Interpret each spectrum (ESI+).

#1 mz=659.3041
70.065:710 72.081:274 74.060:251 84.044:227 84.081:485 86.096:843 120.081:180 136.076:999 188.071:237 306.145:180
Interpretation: Fragments with one fitting formula: 136.076 C8H10NO+, 120.081 C8H10N+, 86.096 C5H12N+, 84.081 C5H10N+, 84.044 C4H6NO+, 74.060 C3H8NO+, 72.081 C4H10N+, 70.065 C4H8N+. Commonly read as 136.076 (tyrosine immonium), 120.081 (phenylalanine immonium), 86.096 (leucine or isoleucine immonium), though other structures fit. Formula: undetermined. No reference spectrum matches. It comes off at 4.5 min.

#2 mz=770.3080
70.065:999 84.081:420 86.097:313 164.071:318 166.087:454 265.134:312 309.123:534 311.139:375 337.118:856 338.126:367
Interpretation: Ion formula probably C37H48N5O11S+. It comes off at 4.0 min.
Assigned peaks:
- 166.087 C9H12NO2+
- 164.071 C9H10NO2+
- 86.097 C5H12N+
- 84.081 C5H10N+
- 70.065 C4H8N+

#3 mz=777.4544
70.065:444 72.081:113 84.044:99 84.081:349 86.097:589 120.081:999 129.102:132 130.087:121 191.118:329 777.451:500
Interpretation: Fragments with one fitting formula: 130.087 C6H12NO2+, 129.102 C6H13N2O+, 120.081 C8H10N+, 86.097 C5H12N+, 84.081 C5H10N+, 84.044 C4H6NO+, 72.081 C4H10N+, 70.065 C4H8N+. Commonly read as 120.081 (phenylalanine immonium), 86.097 (leucine or isoleucine immonium), 84.081 (lysine or pipecolate immonium), though other structures fit. Formula: undetermined. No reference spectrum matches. It comes off at 4.0 min.

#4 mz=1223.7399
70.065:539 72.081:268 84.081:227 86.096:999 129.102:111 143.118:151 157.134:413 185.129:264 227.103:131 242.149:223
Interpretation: Fragments with one fitting formula: 157.134 C8H17N2O+, 143.118 C7H15N2O+, 129.102 C6H13N2O+, 86.096 C5H12N+, 84.081 C5H10N+, 72.081 C4H10N+, 70.065 C4H8N+. Commonly read as 86.096 (leucine or isoleucine immonium), 84.081 (lysine or pipecolate immonium), 70.065 (proline immonium), though other structures fit. Formula: undetermined. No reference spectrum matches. It comes off at 4.5 min.

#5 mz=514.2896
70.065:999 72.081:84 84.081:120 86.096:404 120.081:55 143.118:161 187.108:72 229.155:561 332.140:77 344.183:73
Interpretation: Ion formula probably C23H40N5O8+. It comes off at 4.1 min.
Assigned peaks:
- 344.183 C15H26N3O6+
- 229.155 C11H21N2O3+
- 187.108 C8H15N2O3+
- 143.118 C7H15N2O+
- 120.081 C8H10N+
- 86.096 C5H12N+
- 84.081 C5H10N+
- 72.081 C4H10N+
- 70.065 C4H8N+

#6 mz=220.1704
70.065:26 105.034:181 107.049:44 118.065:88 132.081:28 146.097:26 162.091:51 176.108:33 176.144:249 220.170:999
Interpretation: Ion C14H22NO+, likely [M+H]+ of C14H21NO; structure open. It comes off at 4.3 min.
Assigned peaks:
- 220.170 C14H22NO+ (precursor)
- 176.144 C12H18N+ (C2H4O lost)
- 162.091 C10H12NO+ (C4H10 lost)
- 146.097 C10H12N+ (C4H10O lost)
- 132.081 C9H10N+ (C5H12O lost)
- 118.065 C8H8N+
- 107.049 C7H7O+
- 105.034 C7H5O+
- 70.065 C4H8N+

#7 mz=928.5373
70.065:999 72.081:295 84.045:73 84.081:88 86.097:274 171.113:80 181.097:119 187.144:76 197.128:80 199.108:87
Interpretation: Fragments with one fitting formula: 86.097 C5H12N+, 84.081 C5H10N+, 84.045 C4H6NO+, 72.081 C4H10N+, 70.065 C4H8N+. Commonly read as 86.097 (leucine or isoleucine immonium), 70.065 (proline immonium), though other structures fit. Formula: undetermined. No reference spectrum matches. It comes off at 4.5 min.

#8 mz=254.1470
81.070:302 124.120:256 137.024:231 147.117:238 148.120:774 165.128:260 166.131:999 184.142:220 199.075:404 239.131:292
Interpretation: Fragments with one fitting formula: 81.070 C6H9+. Formula: undetermined. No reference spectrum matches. It comes off at 4.8 min.

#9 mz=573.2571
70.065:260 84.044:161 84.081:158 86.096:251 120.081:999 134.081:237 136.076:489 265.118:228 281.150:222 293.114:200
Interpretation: Ion formula probably C28H37N4O9+. It comes off at 4.0 min.
Assigned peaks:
- 293.114 C14H17N2O5+
- 281.150 C14H21N2O4+
- 265.118 C13H17N2O4+
- 136.076 C8H10NO+
- 134.081 C5H12NO3+
- 120.081 C8H10N+
- 86.096 C5H12N+
- 84.081 C5H10N+
- 84.044 C4H6NO+
- 70.065 C4H8N+

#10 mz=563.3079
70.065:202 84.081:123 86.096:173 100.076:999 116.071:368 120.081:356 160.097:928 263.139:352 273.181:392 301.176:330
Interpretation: Fragments with one fitting formula: 160.097 C7H14NO3+, 120.081 C8H10N+, 116.071 C5H10NO2+, 100.076 C5H10NO+, 86.096 C5H12N+, 84.081 C5H10N+, 70.065 C4H8N+. Commonly read as 120.081 (phenylalanine immonium), 86.096 (leucine or isoleucine immonium), 70.065 (proline immonium), though other structures fit. Ranked ion formulas (unconfirmed): C28H43N4O8+, score 0.08. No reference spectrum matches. It comes off at 5.0 min.

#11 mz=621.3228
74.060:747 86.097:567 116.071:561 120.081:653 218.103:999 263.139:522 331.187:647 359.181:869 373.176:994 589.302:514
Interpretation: Fragments with one fitting formula: 120.081 C8H10N+, 116.071 C5H10NO2+, 86.097 C5H12N+, 74.060 C3H8NO+. Commonly read as 120.081 (phenylalanine immonium), 86.097 (leucine or isoleucine immonium), though other structures fit. Ranked ion formulas (unconfirmed): C32H49N2O8S+, score 0.15. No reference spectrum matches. It comes off at 4.7 min.

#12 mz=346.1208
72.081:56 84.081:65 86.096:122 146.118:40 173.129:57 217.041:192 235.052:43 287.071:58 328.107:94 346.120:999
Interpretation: [M+H]+ of C17H16FN3O4, probably 3-oxociprofloxacin, O=C1CN(c2cc3c(cc2F)c(=O)c(C(=O)O)cn3C2CC2)CCN1. Likely class: Quinolines and derivatives. It comes off at 4.5 min.
Chance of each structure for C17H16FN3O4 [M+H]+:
- 3-oxociprofloxacin, O=C1CN(c2cc3c(cc2F)c(=O)c(C(=O)O)cn3C2CC2)CCN1 71%
- something else 29%
Assigned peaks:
- 346.120 C17H17FN3O4+ (precursor)
- 287.071 C16H12FO4+ (CH5N3 lost)
- 86.096 C5H12N+
- 84.081 C5H10N+
- 72.081 C4H10N+

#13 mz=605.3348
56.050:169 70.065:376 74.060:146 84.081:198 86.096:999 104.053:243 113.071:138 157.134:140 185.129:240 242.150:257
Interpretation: Fragments with one fitting formula: 157.134 C8H17N2O+, 113.071 C5H9N2O+, 86.096 C5H12N+, 84.081 C5H10N+, 74.060 C3H8NO+, 70.065 C4H8N+, 56.050 C3H6N+. Commonly read as 86.096 (leucine or isoleucine immonium), 84.081 (lysine or pipecolate immonium), 70.065 (proline immonium), though other structures fit. Formula: undetermined. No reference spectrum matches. It comes off at 4.2 min.

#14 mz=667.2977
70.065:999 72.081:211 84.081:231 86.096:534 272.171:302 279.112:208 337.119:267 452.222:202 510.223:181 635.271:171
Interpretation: Ion formula probably C34H43N4O10+. It comes off at 4.3 min.
Assigned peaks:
- 635.271 C33H39N4O9+ (CH4O lost)
- 510.223 C27H32N3O7+
- 452.222 C30H30NO3+
- 337.119 C19H17N2O4+
- 279.112 C17H15N2O2+
- 86.096 C5H12N+
- 84.081 C5H10N+
- 72.081 C4H10N+
- 70.065 C4H8N+

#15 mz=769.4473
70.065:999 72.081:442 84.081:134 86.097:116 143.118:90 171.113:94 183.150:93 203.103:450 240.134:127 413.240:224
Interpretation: Ion C35H61N8O11+, likely [M+H]+ of C35H60N8O11; structure open. Likely class: Polypeptides. It comes off at 4.0 min.
Assigned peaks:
- 240.134 C11H18N3O3+
- 203.103 C8H15N2O4+
- 183.150 C10H19N2O+
- 171.113 C8H15N2O2+
- 143.118 C7H15N2O+
- 86.097 C5H12N+
- 84.081 C5H10N+
- 72.081 C4H10N+
- 70.065 C4H8N+

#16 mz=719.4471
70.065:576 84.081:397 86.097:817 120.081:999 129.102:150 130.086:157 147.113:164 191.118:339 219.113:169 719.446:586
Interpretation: Ion C35H59N8O8+, likely [M+H]+ of C35H58N8O8; structure open. Likely class: Polypeptides. It comes off at 4.1 min.
Assigned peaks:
- 719.446 C35H59N8O8+ (precursor)
- 219.113 C12H15N2O2+
- 191.118 C11H15N2O+
- 147.113 C6H15N2O2+
- 130.086 C6H12NO2+
- 129.102 C6H13N2O+
- 120.081 C8H10N+
- 86.097 C5H12N+
- 84.081 C5H10N+
- 70.065 C4H8N+

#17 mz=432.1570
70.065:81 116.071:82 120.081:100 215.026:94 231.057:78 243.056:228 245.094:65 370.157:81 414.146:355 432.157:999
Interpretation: Ion C21H23FN3O6+, likely [M+H]+ of C21H22FN3O6; structure open. It comes off at 4.8 min.
Chance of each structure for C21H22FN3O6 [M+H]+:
- O=C(O)CCC(=O)N1CCN(c2cc3c(cc2F)c(=O)c(C(=O)O)cn3C2CC2)CC1 47%
- something else 53%
Assigned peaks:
- 432.157 C21H23FN3O6+ (precursor)
- 414.146 C21H21FN3O5+ (H2O lost)
- 370.157 C20H21FN3O3+ (CH2O3 lost)
- 245.094 C10H14FN2O4+
- 243.056 C13H8FN2O2+
- 231.057 C12H8FN2O2+
- 120.081 C8H10N+
- 116.071 C5H10NO2+
- 70.065 C4H8N+

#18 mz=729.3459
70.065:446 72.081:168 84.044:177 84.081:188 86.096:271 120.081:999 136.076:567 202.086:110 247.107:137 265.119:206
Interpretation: Fragments with one fitting formula: 136.076 C8H10NO+, 120.081 C8H10N+, 86.096 C5H12N+, 84.081 C5H10N+, 84.044 C4H6NO+, 72.081 C4H10N+, 70.065 C4H8N+. Commonly read as 136.076 (tyrosine immonium), 120.081 (phenylalanine immonium), 86.096 (leucine or isoleucine immonium), though other structures fit. Ranked ion formulas (unconfirmed): C34H53N2O15+, score 0.21. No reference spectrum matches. It comes off at 4.1 min.

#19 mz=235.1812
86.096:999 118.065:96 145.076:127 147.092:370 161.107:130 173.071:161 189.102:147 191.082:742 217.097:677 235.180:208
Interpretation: Ion C14H23N2O+, likely [M+H]+ of C14H22N2O; structure open. It comes off at 4.1 min.

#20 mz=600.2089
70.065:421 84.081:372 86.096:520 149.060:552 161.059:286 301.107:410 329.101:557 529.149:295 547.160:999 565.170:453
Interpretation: Ion formula probably C30H34NO12+. It comes off at 4.8 min.
Assigned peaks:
- 565.170 C30H29O11+ (H2O + NH3 lost)
- 547.160 C30H27O10+ (2 H2O + NH3 lost)
- 529.149 C30H25O9+ (H9NO3 lost)
- 329.101 C18H17O6+
- 301.107 C17H17O5+
- 161.059 C10H9O2+
- 149.060 C9H9O2+

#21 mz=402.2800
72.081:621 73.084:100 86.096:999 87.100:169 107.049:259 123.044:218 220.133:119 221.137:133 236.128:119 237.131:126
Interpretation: Ion C19H37N4O5+, likely [M+H]+ of C19H36N4O5; structure open. The selected precursor is its M+1 isotope peak. It comes off at 4.2 min.

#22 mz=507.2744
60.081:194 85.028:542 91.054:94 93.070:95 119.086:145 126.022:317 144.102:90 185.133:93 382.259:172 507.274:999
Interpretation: Ion C23H43N2O8S+, likely [M+H]+ of C23H42N2O8S; structure open. It comes off at 4.7 min.
Chance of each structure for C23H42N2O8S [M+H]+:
- C[N+](C)(C)CC(CC(=O)[O-])OC(=O)CCCCCCCC=CCCCC(=O)NCCS(=O)(=O)O (in silico) 11%
- something else 89%
Assigned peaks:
- 507.274 C23H43N2O8S+ (precursor)
- 382.259 C21H36NO5+
- 185.133 C14H17+
- 144.102 C7H14NO2+
- 126.022 C2H8NO3S+
- 119.086 C9H11+
- 93.070 C7H9+
- 91.054 C7H7+
- 85.028 C4H5O2+
- 60.081 C3H10N+

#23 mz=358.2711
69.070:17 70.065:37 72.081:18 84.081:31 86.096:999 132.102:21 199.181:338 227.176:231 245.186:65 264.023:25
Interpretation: Ion C18H36N3O4+, likely [M+H]+ of C18H35N3O4; structure open. It comes off at 4.4 min.
Chance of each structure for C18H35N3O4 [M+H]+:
- Leu-leu-leu, CC(C)CC(N)C(=O)NC(CC(C)C)C(=O)NC(CC(C)C)C(=O)O 15%
- Ile-Ile-Ile, CCC(C)C(N)C(=O)NC(C(=O)NC(C(=O)O)C(C)CC)C(C)CC 4%
- something else 81%
Assigned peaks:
- 245.186 C12H25N2O3+
- 227.176 C12H23N2O2+
- 199.181 C11H23N2O+
- 86.096 C5H12N+

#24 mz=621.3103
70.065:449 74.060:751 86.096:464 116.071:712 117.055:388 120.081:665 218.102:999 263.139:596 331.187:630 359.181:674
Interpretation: Ion C30H45N4O10+, likely [M+H]+ of C30H44N4O10; structure open. It comes off at 4.6 min.
Assigned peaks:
- 359.181 C16H27N2O7+
- 331.187 C15H27N2O6+
- 263.139 C14H19N2O3+
- 218.102 C9H16NO5+
- 120.081 C8H10N+
- 117.055 C5H9O3+
- 116.071 C5H10NO2+
- 86.096 C5H12N+
- 74.060 C3H8NO+
- 70.065 C4H8N+

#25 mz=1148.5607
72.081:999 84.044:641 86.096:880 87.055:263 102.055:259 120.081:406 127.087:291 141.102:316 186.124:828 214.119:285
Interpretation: Fragments with one fitting formula: 141.102 C7H13N2O+, 127.087 C6H11N2O+, 120.081 C8H10N+, 102.055 C4H8NO2+, 87.055 C3H7N2O+, 86.096 C5H12N+, 84.044 C4H6NO+, 72.081 C4H10N+. Commonly read as 120.081 (phenylalanine immonium), 86.096 (leucine or isoleucine immonium), 84.044 (glutamate or glutamine fragment), though other structures fit. Formula: undetermined. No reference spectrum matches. It comes off at 4.2 min.

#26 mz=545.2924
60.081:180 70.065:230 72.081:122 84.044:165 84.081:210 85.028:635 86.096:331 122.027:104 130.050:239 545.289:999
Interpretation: Fragments with one fitting formula: 130.050 C5H8NO3+, 86.096 C5H12N+, 85.028 C4H5O2+, 84.081 C5H10N+, 84.044 C4H6NO+, 72.081 C4H10N+, 70.065 C4H8N+, 60.081 C3H10N+. Commonly read as 86.096 (leucine or isoleucine immonium), 85.028 (the acylcarnitine marker), 84.081 (lysine or pipecolate immonium), though other structures fit. Formula: undetermined. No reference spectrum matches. It comes off at 4.5 min.

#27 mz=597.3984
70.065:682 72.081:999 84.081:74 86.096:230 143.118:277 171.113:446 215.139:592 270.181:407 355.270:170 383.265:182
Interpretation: Ion formula probably C29H53N6O7+. It comes off at 4.4 min.
Assigned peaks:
- 383.265 C19H35N4O4+
- 355.270 C18H35N4O3+
- 270.181 C13H24N3O3+
- 215.139 C10H19N2O3+
- 171.113 C8H15N2O2+
- 143.118 C7H15N2O+
- 86.096 C5H12N+
- 84.081 C5H10N+
- 72.081 C4H10N+
- 70.065 C4H8N+

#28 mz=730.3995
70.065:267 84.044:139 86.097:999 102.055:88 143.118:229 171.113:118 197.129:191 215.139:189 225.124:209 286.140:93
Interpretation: Fragments with one fitting formula: 171.113 C8H15N2O2+, 143.118 C7H15N2O+, 102.055 C4H8NO2+, 86.097 C5H12N+, 84.044 C4H6NO+, 70.065 C4H8N+. Commonly read as 86.097 (leucine or isoleucine immonium), 70.065 (proline immonium), though other structures fit. Formula: undetermined. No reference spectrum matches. It comes off at 4.4 min.

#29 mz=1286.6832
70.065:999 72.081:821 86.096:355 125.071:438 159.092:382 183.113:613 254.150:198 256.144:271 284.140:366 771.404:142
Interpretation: Fragments with one fitting formula: 159.092 C10H11N2+, 125.071 C6H9N2O+, 86.096 C5H12N+, 72.081 C4H10N+, 70.065 C4H8N+. Commonly read as 159.092 (tryptophan immonium), 86.096 (leucine or isoleucine immonium), 70.065 (proline immonium), though other structures fit. Formula: undetermined. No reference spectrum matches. It comes off at 5.0 min.

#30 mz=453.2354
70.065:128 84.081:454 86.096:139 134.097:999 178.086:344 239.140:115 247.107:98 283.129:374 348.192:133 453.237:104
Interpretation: Ion formula probably C21H33N4O7+. It comes off at 4.1 min.
Assigned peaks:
- 453.237 C21H33N4O7+ (precursor)
- 348.192 C18H26N3O4+
- 283.129 C13H19N2O5+
- 247.107 C13H15N2O3+
- 239.140 C12H19N2O3+
- 178.086 C10H12NO2+
- 134.097 C9H12N+
- 86.096 C5H12N+
- 84.081 C5H10N+
- 70.065 C4H8N+

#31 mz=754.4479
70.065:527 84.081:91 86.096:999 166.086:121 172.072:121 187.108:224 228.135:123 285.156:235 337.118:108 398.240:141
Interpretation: Fragments with one fitting formula: 86.096 C5H12N+, 84.081 C5H10N+, 70.065 C4H8N+. Commonly read as 86.096 (leucine or isoleucine immonium), 70.065 (proline immonium), though other structures fit. Formula: undetermined. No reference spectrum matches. It comes off at 4.2 min.

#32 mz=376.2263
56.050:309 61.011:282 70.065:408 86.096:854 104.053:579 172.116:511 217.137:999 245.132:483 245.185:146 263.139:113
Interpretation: Ion C17H34N3O4S+, likely [M+H]+ of C17H33N3O4S; structure open. This scan alone may not settle the call. It comes off at 4.2 min.
Assigned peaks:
- 245.185 C12H25N2O3+
- 245.132 C11H21N2O2S+
- 217.137 C10H21N2OS+
- 172.116 C9H18NS+
- 104.053 C4H10NS+
- 86.096 C5H12N+
- 70.065 C4H8N+
- 61.011 C2H5S+
- 56.050 C3H6N+

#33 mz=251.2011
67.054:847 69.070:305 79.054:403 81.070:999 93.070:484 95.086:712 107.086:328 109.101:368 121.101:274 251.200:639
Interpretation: Fragments with one fitting formula: 121.101 C9H13+, 109.101 C8H13+, 107.086 C8H11+, 95.086 C7H11+, 93.070 C7H9+, 81.070 C6H9+, 79.054 C6H7+, 69.070 C5H9+, 67.054 C5H7+. Formula: undetermined. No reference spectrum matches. It comes off at 4.9 min.

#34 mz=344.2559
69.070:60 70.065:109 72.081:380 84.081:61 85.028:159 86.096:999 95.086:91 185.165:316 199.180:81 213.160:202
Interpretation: [M+H]+ of C17H33N3O4; a weak lead is Val-Leu-Ile, CCC(C)C(NC(=O)C(CC(C)C)NC(=O)C(N)C(C)C)C(=O)O or something close to it. Likely class: Polypeptides. It comes off at 4.1 min.
Chance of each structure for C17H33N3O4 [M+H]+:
- Val-Ile-Ile, CCC(C)C(NC(=O)C(NC(=O)C(N)C(C)C)C(C)CC)C(=O)O 6%
- Val-Ile-Leu, CCC(C)C(NC(=O)C(N)C(C)C)C(=O)NC(CC(C)C)C(=O)O 4%
- Val-Leu-Ile, CCC(C)C(NC(=O)C(CC(C)C)NC(=O)C(N)C(C)C)C(=O)O 3%
- something else 87%
Assigned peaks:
- 213.160 C11H21N2O2+
- 199.180 C11H23N2O+
- 185.165 C10H21N2O+
- 95.086 C7H11+
- 86.096 C5H12N+
- 85.028 C4H5O2+
- 84.081 C5H10N+
- 72.081 C4H10N+
- 70.065 C4H8N+
- 69.070 C5H9+

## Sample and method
Organism: Mus musculus
Instrument: Q Exactive
Strain: C57BL/6J
Material: feces
Method: Q Exactive
Project: Hyperglycemic Gut Antibiotic Resilience
